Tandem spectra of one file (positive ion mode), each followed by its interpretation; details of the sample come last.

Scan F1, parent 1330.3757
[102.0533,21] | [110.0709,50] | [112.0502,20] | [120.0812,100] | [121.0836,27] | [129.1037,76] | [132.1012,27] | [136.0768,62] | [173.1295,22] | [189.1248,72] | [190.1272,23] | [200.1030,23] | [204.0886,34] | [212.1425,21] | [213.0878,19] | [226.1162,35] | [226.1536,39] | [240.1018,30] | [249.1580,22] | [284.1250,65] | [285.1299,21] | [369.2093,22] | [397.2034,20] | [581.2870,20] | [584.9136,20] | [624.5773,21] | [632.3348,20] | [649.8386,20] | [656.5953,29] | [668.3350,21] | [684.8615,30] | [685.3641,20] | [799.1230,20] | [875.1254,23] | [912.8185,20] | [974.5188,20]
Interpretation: No confident formula. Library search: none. It comes off at 412 s.

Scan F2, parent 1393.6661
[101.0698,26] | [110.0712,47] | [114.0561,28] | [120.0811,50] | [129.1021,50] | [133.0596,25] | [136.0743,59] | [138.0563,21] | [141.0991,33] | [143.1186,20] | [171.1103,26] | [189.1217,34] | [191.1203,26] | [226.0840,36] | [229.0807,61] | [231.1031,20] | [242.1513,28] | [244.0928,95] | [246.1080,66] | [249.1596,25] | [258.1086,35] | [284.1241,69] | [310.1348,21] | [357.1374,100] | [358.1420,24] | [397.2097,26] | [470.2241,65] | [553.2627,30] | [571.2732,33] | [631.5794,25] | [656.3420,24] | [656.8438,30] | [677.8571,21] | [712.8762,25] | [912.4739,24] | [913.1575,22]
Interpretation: By mass alone: 143.1186 C7H15N2O+, 101.0698 C4H9N2O+. No confident formula. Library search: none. It comes off at 413 s.

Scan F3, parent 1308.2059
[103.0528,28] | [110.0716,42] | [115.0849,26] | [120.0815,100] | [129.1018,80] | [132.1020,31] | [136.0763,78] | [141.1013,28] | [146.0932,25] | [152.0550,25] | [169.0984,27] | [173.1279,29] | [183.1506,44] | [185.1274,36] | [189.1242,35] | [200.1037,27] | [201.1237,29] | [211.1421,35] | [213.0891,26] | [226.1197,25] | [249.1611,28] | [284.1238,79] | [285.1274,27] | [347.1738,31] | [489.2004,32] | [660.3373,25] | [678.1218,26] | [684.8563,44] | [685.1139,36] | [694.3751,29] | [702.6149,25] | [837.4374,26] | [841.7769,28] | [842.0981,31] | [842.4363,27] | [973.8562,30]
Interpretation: By mass alone: 136.0763 C8H10NO+. Possible markers: 136.0763 (tyrosine immonium). No confident formula. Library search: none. It comes off at 412 s.

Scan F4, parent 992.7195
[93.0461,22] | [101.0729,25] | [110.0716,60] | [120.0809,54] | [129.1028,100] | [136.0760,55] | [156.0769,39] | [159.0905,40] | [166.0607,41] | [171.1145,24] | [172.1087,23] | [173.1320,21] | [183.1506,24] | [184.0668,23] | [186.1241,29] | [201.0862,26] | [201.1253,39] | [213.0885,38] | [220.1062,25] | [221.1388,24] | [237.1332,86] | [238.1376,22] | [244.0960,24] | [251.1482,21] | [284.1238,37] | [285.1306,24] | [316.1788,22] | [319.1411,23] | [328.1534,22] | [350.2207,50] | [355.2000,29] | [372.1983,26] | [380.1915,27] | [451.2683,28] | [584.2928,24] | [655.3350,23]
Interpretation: By mass alone: 173.1320 C13H17+. No confident formula. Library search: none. It comes off at 408 s.

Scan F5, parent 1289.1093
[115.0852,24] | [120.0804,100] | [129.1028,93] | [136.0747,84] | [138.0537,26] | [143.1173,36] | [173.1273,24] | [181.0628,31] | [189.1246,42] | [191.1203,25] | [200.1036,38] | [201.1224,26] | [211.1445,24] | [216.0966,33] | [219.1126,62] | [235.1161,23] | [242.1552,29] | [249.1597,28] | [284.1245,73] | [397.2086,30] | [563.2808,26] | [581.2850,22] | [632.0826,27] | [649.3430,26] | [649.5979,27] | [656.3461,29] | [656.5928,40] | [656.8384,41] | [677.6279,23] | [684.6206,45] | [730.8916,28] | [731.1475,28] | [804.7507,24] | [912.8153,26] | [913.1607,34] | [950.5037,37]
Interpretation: By mass alone: 115.0852 C5H11N2O+. No confident formula. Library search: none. It comes off at 411 s.

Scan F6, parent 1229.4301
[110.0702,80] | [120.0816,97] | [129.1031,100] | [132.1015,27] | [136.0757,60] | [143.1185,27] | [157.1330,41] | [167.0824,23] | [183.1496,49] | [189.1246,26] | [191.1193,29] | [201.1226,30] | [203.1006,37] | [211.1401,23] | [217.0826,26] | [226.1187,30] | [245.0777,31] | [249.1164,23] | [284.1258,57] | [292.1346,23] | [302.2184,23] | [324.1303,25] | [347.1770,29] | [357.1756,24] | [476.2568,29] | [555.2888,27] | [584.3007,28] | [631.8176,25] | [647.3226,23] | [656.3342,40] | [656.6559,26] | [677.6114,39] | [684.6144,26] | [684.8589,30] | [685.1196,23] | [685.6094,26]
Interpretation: By mass alone: 143.1185 C7H15N2O+. No confident formula. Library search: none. It comes off at 412 s.

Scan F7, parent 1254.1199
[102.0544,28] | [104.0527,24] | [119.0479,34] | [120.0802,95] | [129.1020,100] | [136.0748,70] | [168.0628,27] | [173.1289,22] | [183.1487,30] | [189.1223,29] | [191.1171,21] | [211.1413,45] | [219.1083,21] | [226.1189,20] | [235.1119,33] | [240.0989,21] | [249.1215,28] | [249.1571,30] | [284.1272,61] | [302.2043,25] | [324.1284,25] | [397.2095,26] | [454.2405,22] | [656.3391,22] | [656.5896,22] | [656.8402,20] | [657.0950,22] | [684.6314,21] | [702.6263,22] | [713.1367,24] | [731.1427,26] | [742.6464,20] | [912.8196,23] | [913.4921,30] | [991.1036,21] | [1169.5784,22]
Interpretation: By mass alone: 102.0544 C4H8NO2+. No confident formula. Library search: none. It comes off at 414 s.

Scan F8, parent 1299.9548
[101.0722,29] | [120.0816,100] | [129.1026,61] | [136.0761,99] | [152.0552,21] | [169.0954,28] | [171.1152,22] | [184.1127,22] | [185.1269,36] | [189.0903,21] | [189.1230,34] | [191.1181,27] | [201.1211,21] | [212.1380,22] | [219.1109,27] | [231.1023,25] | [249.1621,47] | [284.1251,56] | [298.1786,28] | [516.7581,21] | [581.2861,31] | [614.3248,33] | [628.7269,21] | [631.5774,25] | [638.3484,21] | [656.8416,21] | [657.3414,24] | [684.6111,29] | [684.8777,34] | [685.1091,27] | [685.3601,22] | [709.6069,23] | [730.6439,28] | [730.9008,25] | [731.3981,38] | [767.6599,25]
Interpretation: By mass alone: 136.0761 C8H10NO+. Possible markers: 136.0761 (tyrosine immonium). No confident formula. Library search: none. It comes off at 407 s.

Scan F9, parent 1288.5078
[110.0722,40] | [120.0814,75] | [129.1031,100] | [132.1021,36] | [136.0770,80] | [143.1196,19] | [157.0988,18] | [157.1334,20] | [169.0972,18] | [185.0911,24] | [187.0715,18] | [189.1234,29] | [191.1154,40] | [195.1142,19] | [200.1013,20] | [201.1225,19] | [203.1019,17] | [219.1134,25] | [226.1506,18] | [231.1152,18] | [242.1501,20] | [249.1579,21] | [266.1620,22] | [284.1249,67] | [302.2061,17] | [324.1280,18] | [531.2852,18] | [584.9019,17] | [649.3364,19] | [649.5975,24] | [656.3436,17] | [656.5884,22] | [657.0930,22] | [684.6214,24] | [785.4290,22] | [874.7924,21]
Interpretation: No confident formula. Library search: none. It comes off at 409 s.

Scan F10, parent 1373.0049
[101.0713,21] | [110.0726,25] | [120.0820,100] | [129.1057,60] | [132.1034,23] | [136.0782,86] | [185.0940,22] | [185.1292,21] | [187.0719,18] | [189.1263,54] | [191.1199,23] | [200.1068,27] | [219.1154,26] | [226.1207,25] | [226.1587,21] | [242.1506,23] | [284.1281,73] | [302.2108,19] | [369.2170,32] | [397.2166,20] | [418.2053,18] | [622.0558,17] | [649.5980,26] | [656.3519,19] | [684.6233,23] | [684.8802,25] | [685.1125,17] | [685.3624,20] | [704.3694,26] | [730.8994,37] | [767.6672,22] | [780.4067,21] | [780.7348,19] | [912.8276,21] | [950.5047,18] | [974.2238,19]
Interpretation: By mass alone: 101.0713 C4H9N2O+. No confident formula. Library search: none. It comes off at 401 s.

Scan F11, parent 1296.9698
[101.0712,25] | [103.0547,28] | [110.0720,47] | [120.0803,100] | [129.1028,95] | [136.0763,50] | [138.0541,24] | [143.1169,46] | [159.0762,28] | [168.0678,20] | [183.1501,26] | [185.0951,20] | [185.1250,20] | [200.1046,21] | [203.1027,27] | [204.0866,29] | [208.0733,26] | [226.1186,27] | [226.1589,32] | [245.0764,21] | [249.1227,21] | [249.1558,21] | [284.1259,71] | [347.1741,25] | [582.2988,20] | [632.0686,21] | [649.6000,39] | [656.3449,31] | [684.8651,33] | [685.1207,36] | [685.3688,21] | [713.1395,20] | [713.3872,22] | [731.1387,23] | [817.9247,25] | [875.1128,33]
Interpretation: By mass alone: 136.0763 C8H10NO+, 103.0547 C8H7+, 101.0712 C4H9N2O+. Possible markers: 136.0763 (tyrosine immonium). No confident formula. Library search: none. It comes off at 412 s.

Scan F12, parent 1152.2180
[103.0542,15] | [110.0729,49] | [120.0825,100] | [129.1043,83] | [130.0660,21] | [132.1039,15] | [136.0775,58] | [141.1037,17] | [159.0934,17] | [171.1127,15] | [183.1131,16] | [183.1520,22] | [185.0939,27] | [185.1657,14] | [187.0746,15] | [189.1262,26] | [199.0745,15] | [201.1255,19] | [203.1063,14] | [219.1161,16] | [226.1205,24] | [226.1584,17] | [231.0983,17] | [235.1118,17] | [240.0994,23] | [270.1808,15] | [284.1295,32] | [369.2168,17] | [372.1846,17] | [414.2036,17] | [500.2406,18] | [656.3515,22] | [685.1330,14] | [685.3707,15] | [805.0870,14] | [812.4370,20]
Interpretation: By mass alone: 130.0660 C9H8N+, 103.0542 C8H7+. Possible markers: 130.0660 (indole methylene). No confident formula. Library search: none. It comes off at 401 s.

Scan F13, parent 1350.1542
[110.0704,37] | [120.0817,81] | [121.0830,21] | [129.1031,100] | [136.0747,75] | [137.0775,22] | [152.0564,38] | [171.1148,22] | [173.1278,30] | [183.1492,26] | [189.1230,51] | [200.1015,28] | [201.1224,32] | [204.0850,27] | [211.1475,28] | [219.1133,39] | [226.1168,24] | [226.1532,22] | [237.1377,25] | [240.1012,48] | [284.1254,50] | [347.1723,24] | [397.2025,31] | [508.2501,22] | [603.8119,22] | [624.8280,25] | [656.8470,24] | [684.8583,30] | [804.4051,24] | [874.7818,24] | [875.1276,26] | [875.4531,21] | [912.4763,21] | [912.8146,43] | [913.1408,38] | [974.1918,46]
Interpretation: No confident formula. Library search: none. It comes off at 409 s.

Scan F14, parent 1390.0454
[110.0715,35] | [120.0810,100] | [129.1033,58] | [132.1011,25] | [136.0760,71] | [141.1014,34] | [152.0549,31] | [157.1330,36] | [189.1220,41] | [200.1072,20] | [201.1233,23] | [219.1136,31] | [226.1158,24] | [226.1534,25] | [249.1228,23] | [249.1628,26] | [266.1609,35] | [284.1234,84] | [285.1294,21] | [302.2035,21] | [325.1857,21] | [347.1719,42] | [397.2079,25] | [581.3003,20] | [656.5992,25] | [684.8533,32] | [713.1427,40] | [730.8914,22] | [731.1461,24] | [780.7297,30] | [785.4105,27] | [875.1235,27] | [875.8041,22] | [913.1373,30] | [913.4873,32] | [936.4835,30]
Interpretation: No confident formula. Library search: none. It comes off at 409 s.

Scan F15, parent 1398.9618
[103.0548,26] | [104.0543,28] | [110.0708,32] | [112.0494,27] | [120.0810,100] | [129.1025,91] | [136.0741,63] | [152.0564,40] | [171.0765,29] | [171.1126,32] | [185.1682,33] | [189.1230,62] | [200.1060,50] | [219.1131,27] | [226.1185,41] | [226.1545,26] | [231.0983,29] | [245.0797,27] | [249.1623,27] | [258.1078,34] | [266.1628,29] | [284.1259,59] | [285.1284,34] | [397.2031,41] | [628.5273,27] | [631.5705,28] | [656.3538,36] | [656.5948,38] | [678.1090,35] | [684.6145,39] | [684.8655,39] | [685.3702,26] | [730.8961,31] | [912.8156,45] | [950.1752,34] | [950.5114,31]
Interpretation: By mass alone: 112.0494 C4H6N3O+, 103.0548 C8H7+. No confident formula. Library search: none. It comes off at 410 s.

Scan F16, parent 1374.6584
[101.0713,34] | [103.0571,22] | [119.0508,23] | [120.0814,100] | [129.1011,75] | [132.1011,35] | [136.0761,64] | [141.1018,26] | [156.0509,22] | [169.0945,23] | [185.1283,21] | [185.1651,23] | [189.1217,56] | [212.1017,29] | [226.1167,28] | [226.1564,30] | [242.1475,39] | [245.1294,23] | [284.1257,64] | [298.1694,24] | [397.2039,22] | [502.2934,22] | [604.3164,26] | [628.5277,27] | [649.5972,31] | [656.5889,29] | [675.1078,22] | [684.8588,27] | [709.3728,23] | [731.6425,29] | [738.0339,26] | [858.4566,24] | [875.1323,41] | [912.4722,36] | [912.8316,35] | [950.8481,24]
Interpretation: By mass alone: 136.0761 C8H10NO+, 101.0713 C4H9N2O+. Possible markers: 136.0761 (tyrosine immonium). No confident formula. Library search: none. It comes off at 413 s.

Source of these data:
Species: Homo sapiens
Instrument: maXis
Material: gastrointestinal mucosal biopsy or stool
Method: aqueous extract, maXis
Project: Human dataset
